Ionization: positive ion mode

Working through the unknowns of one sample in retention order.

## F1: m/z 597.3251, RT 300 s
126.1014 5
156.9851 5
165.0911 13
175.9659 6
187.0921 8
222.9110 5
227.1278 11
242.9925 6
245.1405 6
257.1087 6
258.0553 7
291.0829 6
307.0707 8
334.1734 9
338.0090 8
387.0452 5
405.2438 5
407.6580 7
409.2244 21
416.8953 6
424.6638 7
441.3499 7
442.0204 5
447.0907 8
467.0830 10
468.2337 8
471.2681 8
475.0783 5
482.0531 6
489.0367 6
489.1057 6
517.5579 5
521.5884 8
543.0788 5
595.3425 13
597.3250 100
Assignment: Ion formula C29H50NaO11+; adduct and structure open. This scan alone may not settle the call.

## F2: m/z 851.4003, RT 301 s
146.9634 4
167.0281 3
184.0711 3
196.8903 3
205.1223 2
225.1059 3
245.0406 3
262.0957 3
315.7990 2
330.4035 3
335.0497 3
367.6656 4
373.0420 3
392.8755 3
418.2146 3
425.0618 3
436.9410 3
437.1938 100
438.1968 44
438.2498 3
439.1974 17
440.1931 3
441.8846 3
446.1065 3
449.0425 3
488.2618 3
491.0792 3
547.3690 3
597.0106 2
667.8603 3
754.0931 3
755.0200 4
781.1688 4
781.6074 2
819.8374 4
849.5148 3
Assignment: Ion formula probably C48H60NaO12+. This scan alone may not settle the call. Confidence 0.77.

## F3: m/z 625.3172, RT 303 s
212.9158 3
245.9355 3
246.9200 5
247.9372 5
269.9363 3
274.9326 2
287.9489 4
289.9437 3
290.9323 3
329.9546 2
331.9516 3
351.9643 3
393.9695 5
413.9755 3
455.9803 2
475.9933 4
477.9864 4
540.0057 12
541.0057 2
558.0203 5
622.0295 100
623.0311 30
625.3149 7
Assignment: Ion formula probably C30H50NaO12+. Another ion of the same compound would help confirm this. Much of the strong signal is not assigned to this ion.

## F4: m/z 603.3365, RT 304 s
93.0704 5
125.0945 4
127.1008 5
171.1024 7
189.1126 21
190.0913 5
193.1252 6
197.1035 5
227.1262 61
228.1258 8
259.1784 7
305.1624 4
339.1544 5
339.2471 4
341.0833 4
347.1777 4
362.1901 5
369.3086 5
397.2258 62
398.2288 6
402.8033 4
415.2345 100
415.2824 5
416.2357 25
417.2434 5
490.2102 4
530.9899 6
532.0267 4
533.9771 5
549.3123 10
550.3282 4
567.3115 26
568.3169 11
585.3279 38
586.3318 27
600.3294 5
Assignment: Ion formula C30H51O12+; adduct and structure open. Another ion of the same compound would help confirm this.

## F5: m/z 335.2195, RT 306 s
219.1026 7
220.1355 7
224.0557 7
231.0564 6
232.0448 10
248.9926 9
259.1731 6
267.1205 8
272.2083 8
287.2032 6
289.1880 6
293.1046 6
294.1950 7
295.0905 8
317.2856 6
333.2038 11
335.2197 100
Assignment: Ion formula probably C18H32NaO4+. This scan alone may not settle the call.

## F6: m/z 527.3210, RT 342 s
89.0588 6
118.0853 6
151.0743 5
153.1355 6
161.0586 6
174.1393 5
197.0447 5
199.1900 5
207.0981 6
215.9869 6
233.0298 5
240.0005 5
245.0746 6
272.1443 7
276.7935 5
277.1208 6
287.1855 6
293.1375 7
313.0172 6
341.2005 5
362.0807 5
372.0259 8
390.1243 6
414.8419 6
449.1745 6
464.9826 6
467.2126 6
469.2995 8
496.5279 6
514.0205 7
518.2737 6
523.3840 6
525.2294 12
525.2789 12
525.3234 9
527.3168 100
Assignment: Ion formula probably C26H48NaO9+. Another ion of the same compound would help confirm this.

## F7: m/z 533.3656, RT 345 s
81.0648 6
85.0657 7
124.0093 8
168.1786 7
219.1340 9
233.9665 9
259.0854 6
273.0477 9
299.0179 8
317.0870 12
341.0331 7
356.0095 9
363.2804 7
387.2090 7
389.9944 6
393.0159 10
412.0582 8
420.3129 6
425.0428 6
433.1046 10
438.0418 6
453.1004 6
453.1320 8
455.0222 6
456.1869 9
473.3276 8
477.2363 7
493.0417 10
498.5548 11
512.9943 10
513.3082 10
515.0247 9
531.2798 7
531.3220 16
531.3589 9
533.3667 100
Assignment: Ion formula probably C26H54NaO9+. Another ion of the same compound would help confirm this.

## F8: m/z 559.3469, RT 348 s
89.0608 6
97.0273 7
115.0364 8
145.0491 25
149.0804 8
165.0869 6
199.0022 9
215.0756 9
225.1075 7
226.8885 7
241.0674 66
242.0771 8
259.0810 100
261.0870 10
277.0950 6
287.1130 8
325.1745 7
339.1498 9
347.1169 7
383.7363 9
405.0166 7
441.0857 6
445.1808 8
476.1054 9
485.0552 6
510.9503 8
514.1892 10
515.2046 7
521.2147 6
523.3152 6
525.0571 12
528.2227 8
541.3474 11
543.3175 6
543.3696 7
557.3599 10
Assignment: Ion formula C29H51O10+; adduct and structure open. This scan alone may not settle the call. Confidence 0.92.
Annotated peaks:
- 97.0273: C5H5O2+
- 145.0491: C6H9O4+
- 149.0804: C6H13O4+
- 215.0756: C6H15O8+
- 259.0810: C11H15O7+
- 287.1130: C13H19O7+
- 543.3175: C28H47O10+ (loss of CH4)

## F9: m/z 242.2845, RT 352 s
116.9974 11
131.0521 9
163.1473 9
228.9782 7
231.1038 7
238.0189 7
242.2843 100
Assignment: Ion formula probably C16H36N+.

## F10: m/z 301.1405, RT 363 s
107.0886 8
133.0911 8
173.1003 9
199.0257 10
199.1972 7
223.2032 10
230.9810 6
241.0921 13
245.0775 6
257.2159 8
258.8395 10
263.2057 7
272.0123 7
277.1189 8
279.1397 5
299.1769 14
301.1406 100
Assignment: Ion formula probably C16H22NaO4+. This scan alone may not settle the call.

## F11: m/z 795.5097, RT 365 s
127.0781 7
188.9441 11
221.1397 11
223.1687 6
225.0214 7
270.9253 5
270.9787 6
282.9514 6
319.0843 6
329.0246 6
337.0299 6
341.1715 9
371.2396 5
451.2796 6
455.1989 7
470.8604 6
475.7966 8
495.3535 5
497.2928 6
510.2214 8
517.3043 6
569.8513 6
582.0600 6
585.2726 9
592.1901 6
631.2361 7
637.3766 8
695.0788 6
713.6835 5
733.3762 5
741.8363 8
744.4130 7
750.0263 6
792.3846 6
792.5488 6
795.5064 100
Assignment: Ion formula probably C38H76NaO15+. Another ion of the same compound would help confirm this.

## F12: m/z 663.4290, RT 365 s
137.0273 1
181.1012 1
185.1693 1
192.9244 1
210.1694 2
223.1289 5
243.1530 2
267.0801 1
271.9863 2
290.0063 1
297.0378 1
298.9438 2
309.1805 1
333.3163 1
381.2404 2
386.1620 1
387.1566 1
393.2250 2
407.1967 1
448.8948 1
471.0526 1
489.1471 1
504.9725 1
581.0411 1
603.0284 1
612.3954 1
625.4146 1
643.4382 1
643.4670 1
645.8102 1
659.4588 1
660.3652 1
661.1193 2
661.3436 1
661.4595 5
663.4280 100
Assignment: Ion formula probably C32H64NaO12+. Another ion of the same compound would help confirm this.

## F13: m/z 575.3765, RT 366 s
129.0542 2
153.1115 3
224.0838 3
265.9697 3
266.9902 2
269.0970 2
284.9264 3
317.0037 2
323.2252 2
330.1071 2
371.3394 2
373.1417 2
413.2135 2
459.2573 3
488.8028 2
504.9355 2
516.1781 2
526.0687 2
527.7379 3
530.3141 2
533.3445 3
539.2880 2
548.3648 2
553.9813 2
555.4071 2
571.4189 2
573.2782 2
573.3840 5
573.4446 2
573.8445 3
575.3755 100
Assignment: Ion formula probably C28H56NaO10+. This scan alone may not settle the call.

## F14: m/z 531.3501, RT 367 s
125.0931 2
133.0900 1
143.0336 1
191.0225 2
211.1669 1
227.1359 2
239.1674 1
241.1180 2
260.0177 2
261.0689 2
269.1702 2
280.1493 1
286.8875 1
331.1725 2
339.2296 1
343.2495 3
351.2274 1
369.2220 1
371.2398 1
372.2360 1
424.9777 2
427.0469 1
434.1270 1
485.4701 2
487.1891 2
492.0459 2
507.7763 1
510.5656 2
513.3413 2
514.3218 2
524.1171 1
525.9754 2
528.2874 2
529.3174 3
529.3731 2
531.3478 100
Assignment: Ion formula C26H52NaO9+; adduct and structure open. Another ion of the same compound would help confirm this.

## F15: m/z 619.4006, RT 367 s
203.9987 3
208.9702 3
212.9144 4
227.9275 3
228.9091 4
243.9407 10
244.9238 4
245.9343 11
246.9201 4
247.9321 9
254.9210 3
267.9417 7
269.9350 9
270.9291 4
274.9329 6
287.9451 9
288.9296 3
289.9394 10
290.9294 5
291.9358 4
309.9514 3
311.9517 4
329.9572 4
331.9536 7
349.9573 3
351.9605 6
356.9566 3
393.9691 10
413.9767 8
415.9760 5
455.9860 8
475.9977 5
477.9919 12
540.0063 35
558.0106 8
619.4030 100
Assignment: Ion formula probably C30H60NaO11+. This scan alone may not settle the call.

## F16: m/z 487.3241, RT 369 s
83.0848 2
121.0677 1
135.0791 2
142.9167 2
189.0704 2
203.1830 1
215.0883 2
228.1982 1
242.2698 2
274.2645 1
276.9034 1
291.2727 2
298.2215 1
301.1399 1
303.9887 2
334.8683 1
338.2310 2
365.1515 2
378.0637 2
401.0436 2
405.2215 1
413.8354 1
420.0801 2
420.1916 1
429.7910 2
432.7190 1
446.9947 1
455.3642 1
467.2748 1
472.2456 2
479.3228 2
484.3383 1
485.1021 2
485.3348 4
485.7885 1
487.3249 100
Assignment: Ion formula probably C24H48NaO8+. Another ion of the same compound would help confirm this.
